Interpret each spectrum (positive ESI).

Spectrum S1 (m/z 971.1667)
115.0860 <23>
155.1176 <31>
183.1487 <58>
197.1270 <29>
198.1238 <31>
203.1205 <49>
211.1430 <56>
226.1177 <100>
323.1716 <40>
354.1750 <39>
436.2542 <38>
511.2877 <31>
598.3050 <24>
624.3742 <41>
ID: By mass alone: 155.1176 C8H15N2O+, 115.0860 C5H11N2O+. No formula scored well. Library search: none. Eluted at 5.2 min.

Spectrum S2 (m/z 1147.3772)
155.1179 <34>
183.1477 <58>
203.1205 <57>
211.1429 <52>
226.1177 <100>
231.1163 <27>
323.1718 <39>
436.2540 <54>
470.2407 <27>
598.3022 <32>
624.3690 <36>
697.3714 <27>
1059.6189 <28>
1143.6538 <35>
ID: By mass alone: 155.1179 C8H15N2O+. No formula scored well. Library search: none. Eluted at 5.3 min.

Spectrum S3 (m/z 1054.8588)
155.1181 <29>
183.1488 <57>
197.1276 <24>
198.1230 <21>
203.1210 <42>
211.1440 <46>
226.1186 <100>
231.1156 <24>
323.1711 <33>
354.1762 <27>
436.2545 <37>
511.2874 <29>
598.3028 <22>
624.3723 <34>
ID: By mass alone: 155.1181 C8H15N2O+. No formula scored well. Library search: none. Eluted at 5.2 min.

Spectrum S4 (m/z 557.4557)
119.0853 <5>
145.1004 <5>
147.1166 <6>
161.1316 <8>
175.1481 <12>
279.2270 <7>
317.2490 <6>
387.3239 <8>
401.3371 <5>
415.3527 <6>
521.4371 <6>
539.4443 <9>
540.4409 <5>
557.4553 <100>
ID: Best ion formula, uncertain: C36H61O4+. Estimated probability 0.89. Eluted at 6.6 min.
Peak assignments: 119.0853 C9H11+ | 145.1004 C11H13+ | 147.1166 C11H15+ | 161.1316 C12H17+ | 175.1481 C13H19+ | 387.3239 C26H43O2+ | 401.3371 C27H45O2+ | 415.3527 C28H47O2+ | 539.4443 C36H59O3+ (H2O lost) | 557.4553 C36H61O4+ (precursor)

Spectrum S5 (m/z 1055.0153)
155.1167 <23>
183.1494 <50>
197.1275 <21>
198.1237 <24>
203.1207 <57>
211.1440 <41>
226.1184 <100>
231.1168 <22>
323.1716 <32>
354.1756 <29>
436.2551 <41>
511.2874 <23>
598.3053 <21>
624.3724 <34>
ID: No formula scored well. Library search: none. Eluted at 5.2 min.

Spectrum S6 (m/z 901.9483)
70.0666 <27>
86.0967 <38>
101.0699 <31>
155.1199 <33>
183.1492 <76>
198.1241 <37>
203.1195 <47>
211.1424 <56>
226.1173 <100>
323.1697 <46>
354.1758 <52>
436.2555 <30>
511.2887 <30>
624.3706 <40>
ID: By mass alone: 101.0699 C4H9N2O+, 86.0967 C5H12N+. No formula scored well. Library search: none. Eluted at 5.3 min.

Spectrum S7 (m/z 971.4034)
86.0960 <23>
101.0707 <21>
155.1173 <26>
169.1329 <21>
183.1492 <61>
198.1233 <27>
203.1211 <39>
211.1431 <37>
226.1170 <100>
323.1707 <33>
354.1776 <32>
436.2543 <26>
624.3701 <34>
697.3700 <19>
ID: By mass alone: 101.0707 C4H9N2O+, 86.0960 C5H12N+. No formula scored well. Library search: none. Eluted at 5.2 min.

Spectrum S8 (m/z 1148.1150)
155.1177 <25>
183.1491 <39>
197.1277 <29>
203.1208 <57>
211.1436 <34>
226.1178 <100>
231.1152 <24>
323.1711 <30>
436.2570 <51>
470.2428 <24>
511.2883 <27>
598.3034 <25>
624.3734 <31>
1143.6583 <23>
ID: By mass alone: 155.1177 C8H15N2O+. No formula scored well. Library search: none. Eluted at 5.3 min.

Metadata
Organism: Homo sapiens
Acquired on: maXis
Preparation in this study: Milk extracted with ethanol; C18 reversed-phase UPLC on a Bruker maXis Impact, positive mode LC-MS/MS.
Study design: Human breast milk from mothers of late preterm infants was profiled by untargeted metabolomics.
Sample metadata: material: breast milk; clinical group: healthy; method: C18 RP-UPLC, positive mode, Bruker maXis Impact; extract: ethanol
Tags: SEED, untargeted metabolomics, human breast milk
